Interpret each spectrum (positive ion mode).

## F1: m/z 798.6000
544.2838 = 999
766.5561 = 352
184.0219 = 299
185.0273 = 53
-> Tentative composition C45H85NO8P+. Some main peaks are unassigned, so the spectrum may be mixed. It comes off at 19.5 min.

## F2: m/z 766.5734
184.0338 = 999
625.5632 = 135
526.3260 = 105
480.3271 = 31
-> Composition C44H81NO7P+; not identified further. Some main peaks are unassigned, so the spectrum may be mixed. It comes off at 19.7 min.

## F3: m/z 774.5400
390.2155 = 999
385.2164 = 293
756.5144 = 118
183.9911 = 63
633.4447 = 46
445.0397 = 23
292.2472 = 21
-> Composition C45H77NO7P+; not identified further. A better scan would help confirm this. It comes off at 19.9 min.
Peaks:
- 385.2164 C27H29O2+

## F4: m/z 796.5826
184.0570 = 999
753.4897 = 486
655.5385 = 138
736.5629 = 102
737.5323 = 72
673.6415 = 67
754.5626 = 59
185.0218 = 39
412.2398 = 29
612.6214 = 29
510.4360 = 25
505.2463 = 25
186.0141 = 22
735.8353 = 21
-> Tentative composition C45H83NO8P+. A better scan would help confirm this. It comes off at 20.0 min.

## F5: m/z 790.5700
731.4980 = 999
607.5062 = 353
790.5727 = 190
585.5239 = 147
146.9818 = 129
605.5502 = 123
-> Ion C44H82NNaO7P+, likely [M+Na]+ of C44H82NO7P; structure open. Class: Glycerophospholipids. It comes off at 20.1 min.
Peaks:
- 146.9818 C2H5NaO4P+
- 585.5239 C39H69O3+
- 605.5502 C39H73O4+
- 731.4980 C41H73NaO7P+
- 790.5727 precursor

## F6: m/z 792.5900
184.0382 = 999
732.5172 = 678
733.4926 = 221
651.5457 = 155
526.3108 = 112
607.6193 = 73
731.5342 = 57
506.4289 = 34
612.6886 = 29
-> Tentative composition C46H83NO7P+. It comes off at 20.2 min.
Peaks:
- 184.0382 C11H6NO2+
- 607.6193 C44H79+
- 651.5457 C40H76O4P+
- 731.5342 C44H76O6P+

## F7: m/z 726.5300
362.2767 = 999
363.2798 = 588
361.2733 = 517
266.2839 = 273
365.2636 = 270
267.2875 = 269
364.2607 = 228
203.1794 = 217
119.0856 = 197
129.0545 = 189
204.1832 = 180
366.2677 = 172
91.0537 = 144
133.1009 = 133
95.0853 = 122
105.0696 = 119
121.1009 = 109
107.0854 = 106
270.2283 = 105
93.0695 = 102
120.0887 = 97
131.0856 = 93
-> Small ions: 133.1009 C10H13+, 131.0856 C10H11+, 129.0545 C6H9O3+, 121.1009 C9H13+, 119.0856 C9H11+, 107.0854 C8H11+, 105.0696 C8H9+, 95.0853 C7H11+, 93.0695 C7H9+, 91.0537 C7H7+. No formula scored well. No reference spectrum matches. It comes off at 20.3 min.

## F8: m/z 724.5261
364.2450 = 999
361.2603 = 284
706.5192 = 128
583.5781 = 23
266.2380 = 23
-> Tentative composition C41H75NO7P+. A better scan would help confirm this. It comes off at 20.4 min.

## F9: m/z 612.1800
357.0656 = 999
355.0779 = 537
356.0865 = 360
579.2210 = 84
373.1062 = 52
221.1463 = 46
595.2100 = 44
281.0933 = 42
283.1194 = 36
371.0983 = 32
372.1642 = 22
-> Likely siloxane background ion. A better scan would help confirm this. It comes off at 20.5 min.

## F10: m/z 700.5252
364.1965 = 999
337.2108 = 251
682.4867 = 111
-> Tentative composition C39H75NO7P+. It comes off at 20.6 min.

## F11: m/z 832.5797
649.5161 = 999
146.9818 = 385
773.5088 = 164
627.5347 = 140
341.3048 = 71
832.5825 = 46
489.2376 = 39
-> Tentatively the lipid PC 38:4 (C46H84NO8P, [M+Na]+). It comes off at 20.8 min.
Peaks:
- 146.9818 C2H5NaO4P+
- 341.3048 C21H41O3+
- 627.5347 C41H71O4+
- 773.5088 C43H75NaO8P+
- 832.5825 precursor

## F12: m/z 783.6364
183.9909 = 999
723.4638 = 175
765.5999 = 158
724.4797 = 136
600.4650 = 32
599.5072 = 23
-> Probably SM 40:3;O2, C45H87N2O6P, as [M+H]+. A better scan would help confirm this. It comes off at 20.9 min.
Peaks:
- 183.9909 C7H5O4P+•
- 765.5999 C45H84NO6P+•

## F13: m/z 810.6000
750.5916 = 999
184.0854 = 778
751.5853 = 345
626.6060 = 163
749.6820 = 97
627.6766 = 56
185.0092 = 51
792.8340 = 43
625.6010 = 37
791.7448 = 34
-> Probably PC 38:4, C46H84NO8P, as [M+H]+. It comes off at 21.2 min.
Peaks:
- 626.6060 C39H80NO4+
- 750.5916 C45H83O6P+•
- 751.5853 C44H82NO6P+•

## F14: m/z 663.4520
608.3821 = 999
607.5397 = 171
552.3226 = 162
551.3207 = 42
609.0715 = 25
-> Composition C42H64O4P+; not identified further. A better scan would help confirm this. Some main peaks are unassigned, so the spectrum may be mixed. It comes off at 21.2 min.

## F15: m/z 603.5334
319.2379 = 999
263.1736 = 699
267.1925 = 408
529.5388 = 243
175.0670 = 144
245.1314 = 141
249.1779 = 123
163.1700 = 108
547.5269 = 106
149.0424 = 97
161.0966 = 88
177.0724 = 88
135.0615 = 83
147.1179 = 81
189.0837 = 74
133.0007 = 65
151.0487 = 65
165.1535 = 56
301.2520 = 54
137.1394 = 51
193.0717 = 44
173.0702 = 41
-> Tentative composition C39H71O4+. It comes off at 21.4 min.

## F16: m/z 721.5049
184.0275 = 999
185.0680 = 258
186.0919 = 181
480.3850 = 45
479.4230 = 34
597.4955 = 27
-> Tentative composition C38H73O12+. A better scan would help confirm this. Some main peaks are unassigned, so the spectrum may be mixed. It comes off at 21.4 min.

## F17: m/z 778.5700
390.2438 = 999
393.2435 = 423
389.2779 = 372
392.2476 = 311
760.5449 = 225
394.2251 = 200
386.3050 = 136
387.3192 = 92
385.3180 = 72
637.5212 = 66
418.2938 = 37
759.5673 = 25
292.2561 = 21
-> Composition C45H81NO7P+; not identified further. A better scan would help confirm this. It comes off at 21.7 min.
Peaks:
- 386.3050 C25H40NO2+
- 390.2438 C26H32NO2+
- 393.2435 C26H33O3+
- 394.2251 C22H35O4P+•

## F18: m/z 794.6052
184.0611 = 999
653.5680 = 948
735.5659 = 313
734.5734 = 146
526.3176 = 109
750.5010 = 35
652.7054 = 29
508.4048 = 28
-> Ion C46H85NO7P+, likely [M+H]+ of C46H84NO7P; structure open. Class: Glycerophospholipids. A better scan would help confirm this. It comes off at 21.7 min.
Peaks:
- 184.0611 C8H10NO4+
- 735.5659 C44H80O6P+

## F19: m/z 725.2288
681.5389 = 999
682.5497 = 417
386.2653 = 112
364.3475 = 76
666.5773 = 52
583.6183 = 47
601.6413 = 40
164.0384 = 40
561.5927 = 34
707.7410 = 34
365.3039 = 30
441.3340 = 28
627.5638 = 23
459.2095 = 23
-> Tentative composition C33H41O18+. A better scan would help confirm this. Some main peaks are unassigned, so the spectrum may be mixed. It comes off at 21.8 min.

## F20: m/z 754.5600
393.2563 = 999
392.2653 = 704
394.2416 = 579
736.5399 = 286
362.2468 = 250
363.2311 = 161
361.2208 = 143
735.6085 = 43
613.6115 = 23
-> Tentative formulas, best first: C39H81NO10P+ (score 0.11, explains 77%). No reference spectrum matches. It comes off at 21.9 min.

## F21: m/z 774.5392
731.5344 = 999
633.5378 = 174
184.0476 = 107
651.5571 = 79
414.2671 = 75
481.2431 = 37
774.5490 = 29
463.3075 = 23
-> Probably PE O-38:5, C43H78NO7P, as [M+Na]+. A better scan would help confirm this. It comes off at 22.0 min.
Peaks:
- 633.5378 C40H74O3P+
- 731.5344 C42H77NaO6P+
- 774.5490 precursor

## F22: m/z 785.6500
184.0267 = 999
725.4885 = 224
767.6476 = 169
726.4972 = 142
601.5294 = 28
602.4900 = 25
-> Tentative composition C45H90N2O6P+. It comes off at 22.0 min.

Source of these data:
Sample origin: Homo sapiens
MS platform: LTQ Velos ETD
Method: LC-MS/MS lipidomics positive mode
Material: blood plasma
Clinical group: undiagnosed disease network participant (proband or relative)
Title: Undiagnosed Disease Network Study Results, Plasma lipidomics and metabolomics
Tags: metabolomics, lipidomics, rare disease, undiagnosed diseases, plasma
